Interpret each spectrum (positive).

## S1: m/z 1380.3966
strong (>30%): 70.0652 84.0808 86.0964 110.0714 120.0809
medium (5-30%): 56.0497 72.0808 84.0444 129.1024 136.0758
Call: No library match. No confident formula. Small ions: 136.0758 C8H10NO+, 129.1024 C6H13N2O+, 120.0809 C8H10N+, 110.0714 C5H8N3+, 86.0964 C5H12N+, 84.0808 C5H10N+, 84.0444 C4H6NO+, 72.0808 C4H10N+, 70.0652 C4H8N+, 56.0497 C3H6N+. RT 5.0 min.

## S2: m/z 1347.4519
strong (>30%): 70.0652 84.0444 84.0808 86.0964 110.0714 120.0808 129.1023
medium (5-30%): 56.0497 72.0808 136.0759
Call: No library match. No confident formula. Small ions: 136.0759 C8H10NO+, 129.1023 C6H13N2O+, 120.0808 C8H10N+, 110.0714 C5H8N3+, 86.0964 C5H12N+, 84.0808 C5H10N+, 84.0444 C4H6NO+, 72.0808 C4H10N+, 70.0652 C4H8N+, 56.0497 C3H6N+. RT 5.0 min.

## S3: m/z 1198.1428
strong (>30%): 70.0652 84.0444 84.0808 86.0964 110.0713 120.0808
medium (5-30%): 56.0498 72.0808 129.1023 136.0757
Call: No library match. No confident formula. Small ions: 136.0757 C8H10NO+, 129.1023 C6H13N2O+, 120.0808 C8H10N+, 110.0713 C5H8N3+, 86.0964 C5H12N+, 84.0808 C5H10N+, 84.0444 C4H6NO+, 72.0808 C4H10N+, 70.0652 C4H8N+, 56.0498 C3H6N+. RT 5.0 min.

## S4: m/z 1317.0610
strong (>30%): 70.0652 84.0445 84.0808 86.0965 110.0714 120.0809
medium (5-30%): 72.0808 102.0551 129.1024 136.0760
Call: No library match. No confident formula. Small ions: 136.0760 C8H10NO+, 129.1024 C6H13N2O+, 120.0809 C8H10N+, 110.0714 C5H8N3+, 102.0551 C4H8NO2+, 86.0965 C5H12N+, 84.0808 C5H10N+, 84.0445 C4H6NO+, 72.0808 C4H10N+, 70.0652 C4H8N+. RT 5.0 min.

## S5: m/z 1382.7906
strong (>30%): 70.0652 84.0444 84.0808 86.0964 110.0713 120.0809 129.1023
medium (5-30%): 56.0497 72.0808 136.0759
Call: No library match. No confident formula. Small ions: 136.0759 C8H10NO+, 129.1023 C6H13N2O+, 120.0809 C8H10N+, 110.0713 C5H8N3+, 86.0964 C5H12N+, 84.0808 C5H10N+, 84.0444 C4H6NO+, 72.0808 C4H10N+, 70.0652 C4H8N+, 56.0497 C3H6N+. RT 5.0 min.

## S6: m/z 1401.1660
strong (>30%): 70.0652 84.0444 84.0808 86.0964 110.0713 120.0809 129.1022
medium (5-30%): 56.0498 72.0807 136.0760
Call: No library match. No confident formula. Small ions: 136.0760 C8H10NO+, 129.1022 C6H13N2O+, 120.0809 C8H10N+, 110.0713 C5H8N3+, 86.0964 C5H12N+, 84.0808 C5H10N+, 84.0444 C4H6NO+, 72.0807 C4H10N+, 70.0652 C4H8N+, 56.0498 C3H6N+. RT 5.1 min.

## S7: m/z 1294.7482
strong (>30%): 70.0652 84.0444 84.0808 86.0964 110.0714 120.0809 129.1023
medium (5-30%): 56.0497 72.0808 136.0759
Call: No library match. No confident formula. Small ions: 136.0759 C8H10NO+, 129.1023 C6H13N2O+, 120.0809 C8H10N+, 110.0714 C5H8N3+, 86.0964 C5H12N+, 84.0808 C5H10N+, 84.0444 C4H6NO+, 72.0808 C4H10N+, 70.0652 C4H8N+, 56.0497 C3H6N+. RT 5.1 min.

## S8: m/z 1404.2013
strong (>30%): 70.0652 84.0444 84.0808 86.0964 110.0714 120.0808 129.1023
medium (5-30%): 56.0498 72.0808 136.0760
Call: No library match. No confident formula. Small ions: 136.0760 C8H10NO+, 129.1023 C6H13N2O+, 120.0808 C8H10N+, 110.0714 C5H8N3+, 86.0964 C5H12N+, 84.0808 C5H10N+, 84.0444 C4H6NO+, 72.0808 C4H10N+, 70.0652 C4H8N+, 56.0498 C3H6N+. RT 5.1 min.

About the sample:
Organism: Mus musculus
Acquired on: Q Exactive
Sample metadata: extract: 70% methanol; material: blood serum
Project: BAAT knockout mouse metabolome
Tags: Mouse, bile acid, BAAT
